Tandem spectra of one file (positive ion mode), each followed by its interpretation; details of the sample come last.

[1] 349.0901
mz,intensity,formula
185.0423,69,C6H10NaO5+
187.0375,17,C9H8NaO3+
349.0897,100,C15H18NaO8+ (precursor)
Which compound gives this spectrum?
[M+Na]+ of C15H18O8; a weak lead is O=C(O)C=Cc1ccc(OC2OC(CO)C(O)C(O)C2O)cc1 or something close to it. Estimated probability 0.55. Elutes at 1.8 min.
Possible structures for C15H18O8 [M+Na]+ (probability): O=C(O)C=Cc1ccc(OC2OC(CO)C(O)C(O)C2O)cc1 (0.08) | O=C(O)C=Cc1ccccc1OC1OC(CO)C(O)C(O)C1O (0.06) | Coumaroyl Hexoside, O=C(C=Cc1ccc(O)cc1)OC1OC(CO)C(O)C(O)C1O (0.05) | O=C(C=Cc1ccccc1O)OC1OC(CO)C(O)C(O)C1O (0.05) | O=C(O)C(=Cc1ccccc1)OC1OC(CO)C(O)C(O)C1O (0.03) | not listed (0.73)

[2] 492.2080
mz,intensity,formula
85.0285,8,C4H5O2+
87.0444,8,C4H7O2+
97.0286,14,C5H5O2+
103.0543,11,C8H7+
115.0391,17,C5H7O3+
131.0493,100,C9H7O+
133.0497,15,C5H9O4+
163.0755,51,C10H11O2+
What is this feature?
[M+NH4]+ of C21H30O12; a weak lead is COc1cc(C=CCO)ccc1OC1OC(COC2OCC(O)(CO)C2O)C(O)C(O)C1O or something close to it. Estimated probability 0.52. Elutes at 1.7 min.
Possible structures for C21H30O12 [M+NH4]+ (probability): COc1cc(C=CCO)ccc1OC1OC(CO)C(O)C(OC2OCC(O)(CO)C2O)C1O (0.06) | COc1cc(C=CCOC2OC(COC3OCC(O)(CO)C3O)C(O)C(O)C2O)ccc1O (0.04) | COc1cc(C=CCO)ccc1OC1OC(COC2OCC(O)(CO)C2O)C(O)C(O)C1O (0.04) | not listed (0.86)

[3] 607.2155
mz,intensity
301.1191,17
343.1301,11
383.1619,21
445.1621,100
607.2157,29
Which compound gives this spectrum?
Losses from the precursor: C6H10O5 to 445.1621. Ranked ion formulas (unconfirmed): C31H36NaO11+ (score 0.59, explains 100%). If right, neutral C31H36O11, [M+Na]+. If C31H36NaO11+: main product ions: 445.1621 C25H26NaO6+, 383.1619 C24H24NaO3+, 343.1301 C21H20NaO3+, 301.1191 C19H18NaO2+. Elutes at 1.8 min.

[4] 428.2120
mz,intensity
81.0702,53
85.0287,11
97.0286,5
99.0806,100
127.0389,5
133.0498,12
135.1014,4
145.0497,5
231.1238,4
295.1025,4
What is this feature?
Small ions: 133.0498 C5H9O4+, 99.0806 C6H11O+, 85.0287 C4H5O2+, 81.0702 C6H9+. Ranked ion formulas (unconfirmed): C17H34NO11+ (score 0.41, explains 96%). Elutes at 1.7 min.

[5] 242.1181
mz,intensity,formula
87.0443,46,C4H7O2+
156.0811,98,C11H10N+ (loss of C4H6O2)
242.1180,100,C15H16NO2+ (precursor)
What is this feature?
Ion C15H16NO2+, likely [M]+ of C15H16NO2; structure open. Class: Pyridines and derivatives. Estimated probability 0.88. Elutes at 1.8 min.
Possible structures for C15H16NO2 [M]+ (probability): O=C(O)CCC[n+]1ccc(-c2ccccc2)cc1 (in silico) (0.22) | not listed (0.78)

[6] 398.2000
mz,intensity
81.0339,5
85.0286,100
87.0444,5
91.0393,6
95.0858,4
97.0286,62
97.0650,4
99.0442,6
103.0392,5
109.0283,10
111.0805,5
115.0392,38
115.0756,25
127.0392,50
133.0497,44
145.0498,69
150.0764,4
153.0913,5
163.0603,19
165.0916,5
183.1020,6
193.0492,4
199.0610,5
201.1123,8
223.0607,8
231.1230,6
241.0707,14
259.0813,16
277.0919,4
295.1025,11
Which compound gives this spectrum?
Ranked ion formulas (unconfirmed): C20H32NO5S+ (score 0.74, explains 91%). If C20H32NO5S+: assigned ions: 231.1230 C11H19O5+, 223.0607 C11H11O5+, 201.1123 C10H17O4+, 199.0610 C9H11O5+, 193.0492 C10H9O4+, 183.1020 C10H15O3+, 165.0916 C10H13O2+, 163.0603 C6H11O5+, 153.0913 C9H13O2+, 150.0764 C5H12NO4+, 145.0498 C6H9O4+, 133.0497 C5H9O4+, 127.0392 C6H7O3+, 115.0756 C6H11O2+, 115.0392 C5H7O3+, 111.0805 C7H11O+, 109.0283 C6H5O2+, 103.0392 C4H7O3+, 99.0442 C5H7O2+, 97.0650 C6H9O+, 97.0286 C5H5O2+, 95.0858 C7H11+, 91.0393 C3H7O3+, 87.0444 C4H7O2+, 85.0286 C4H5O2+, 81.0339 C5H5O+. Elutes at 1.8 min.

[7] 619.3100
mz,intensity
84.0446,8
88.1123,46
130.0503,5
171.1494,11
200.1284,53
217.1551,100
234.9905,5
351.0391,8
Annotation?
Small ions: 171.1494 C9H19N2O+, 130.0503 C5H8NO3+, 88.1123 C5H14N+, 84.0446 C4H6NO+. Elutes at 1.6 min.

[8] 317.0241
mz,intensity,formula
88.0218,5,C3H6NS+
110.0214,4,C3H5NNaO2+
119.9938,5,
152.0321,45,C5H7NNaO3+
163.0361,22,
196.0220,100,
273.0339,4,C8H14N2NaO3S2+ (loss of CO2)
317.0241,13,C9H14N2NaO5S2+ (precursor)
What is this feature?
Best ion formula, uncertain: C9H14N2NaO5S2+. Class: Carboxylic acids and derivatives. Estimated probability 0.73. Elutes at 1.9 min.

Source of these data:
Source: Cucumis melo
MS platform: Q Exactive
Preparation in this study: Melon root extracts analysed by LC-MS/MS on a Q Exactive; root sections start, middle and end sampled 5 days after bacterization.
Material: root, middle section
Time: 5 days
Treatment: uninoculated control
Data set: bacterized roots
